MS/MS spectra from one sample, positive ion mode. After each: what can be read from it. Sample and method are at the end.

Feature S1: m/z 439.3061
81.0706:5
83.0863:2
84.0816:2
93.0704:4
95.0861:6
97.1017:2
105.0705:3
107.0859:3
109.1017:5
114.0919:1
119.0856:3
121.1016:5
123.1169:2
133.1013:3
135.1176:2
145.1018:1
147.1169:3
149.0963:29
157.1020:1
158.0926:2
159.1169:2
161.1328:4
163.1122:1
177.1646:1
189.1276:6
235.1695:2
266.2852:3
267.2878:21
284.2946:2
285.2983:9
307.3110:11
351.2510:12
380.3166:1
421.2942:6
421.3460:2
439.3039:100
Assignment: Best ion formula, uncertain: C25H43O6+. Another ion of the same compound would help confirm this. Confidence 0.58. Elutes at 9.2 min.
Peaks:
  81.0706 C6H9+
  83.0863 C6H11+
  93.0704 C7H9+
  95.0861 C7H11+
  97.1017 C7H13+
  105.0705 C8H9+
  107.0859 C8H11+
  109.1017 C8H13+
  119.0856 C9H11+
  121.1016 C9H13+
  123.1169 C9H15+
  133.1013 C10H13+
  135.1176 C10H15+
  145.1018 C11H13+
  147.1169 C11H15+
  149.0963 C10H13O+
  157.1020 C12H13+
  159.1169 C12H15+
  161.1328 C12H17+
  163.1122 C11H15O+
  177.1646 C13H21+
  189.1276 C13H17O+
  235.1695 C15H23O2+
  421.2942 C25H41O5+ loss of H2O
  439.3039 C25H43O6+ (precursor)

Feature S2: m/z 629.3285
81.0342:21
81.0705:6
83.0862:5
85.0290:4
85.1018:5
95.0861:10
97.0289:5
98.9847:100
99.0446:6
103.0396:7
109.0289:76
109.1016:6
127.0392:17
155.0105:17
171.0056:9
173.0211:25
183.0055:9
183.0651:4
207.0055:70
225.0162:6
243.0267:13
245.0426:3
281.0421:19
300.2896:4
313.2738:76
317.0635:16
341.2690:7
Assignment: Small ions: 127.0392 C6H7O3+, 109.1016 C8H13+, 109.0289 C6H5O2+, 103.0396 C4H7O3+, 99.0446 C5H7O2+, 97.0289 C5H5O2+, 95.0861 C7H11+, 85.1018 C6H13+, 83.0862 C6H11+, 81.0705 C6H9+, 81.0342 C5H5O+. Ranked ion formulas (unconfirmed): C28H54O13P+ (100% of fragment height); C33H50NaO10+ (100% of fragment height). Elutes at 9.2 min.

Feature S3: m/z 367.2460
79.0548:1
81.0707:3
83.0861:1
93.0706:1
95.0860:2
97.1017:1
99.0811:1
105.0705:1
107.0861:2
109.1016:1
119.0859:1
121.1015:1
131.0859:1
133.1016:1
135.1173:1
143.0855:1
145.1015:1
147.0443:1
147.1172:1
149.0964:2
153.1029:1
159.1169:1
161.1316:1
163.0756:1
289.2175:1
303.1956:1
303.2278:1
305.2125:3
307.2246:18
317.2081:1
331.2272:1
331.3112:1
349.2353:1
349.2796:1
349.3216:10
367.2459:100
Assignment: Best ion formula, uncertain: C19H36NaO5+. Another ion of the same compound would help confirm this. Confidence 0.61. Elutes at 9.2 min.
Peaks:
  79.0548 C6H7+
  81.0707 C6H9+
  83.0861 C6H11+
  93.0706 C7H9+
  95.0860 C7H11+
  99.0811 C6H11O+
  105.0705 C8H9+
  107.0861 C8H11+
  109.1016 C8H13+
  119.0859 C9H11+
  121.1015 C9H13+
  131.0859 C10H11+
  133.1016 C10H13+
  135.1173 C10H15+
  143.0855 C11H11+
  145.1015 C11H13+
  147.1172 C11H15+
  149.0964 C10H13O+
  159.1169 C12H15+
  163.0756 C10H11O2+
  289.2175 C19H29O2+ loss of H7NaO3
  307.2246 C17H32NaO3+ loss of C2H4O2
  349.2353 C19H34NaO4+ loss of H2O
  367.2459 C19H36NaO5+ (precursor)

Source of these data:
Organism: Mus musculus
Instrument: Q Exactive
Preparation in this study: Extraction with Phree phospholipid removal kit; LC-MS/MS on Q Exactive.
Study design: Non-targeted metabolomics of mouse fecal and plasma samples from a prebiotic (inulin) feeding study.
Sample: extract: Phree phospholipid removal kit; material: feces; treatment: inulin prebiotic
Title: Plasma and Fecal Samples
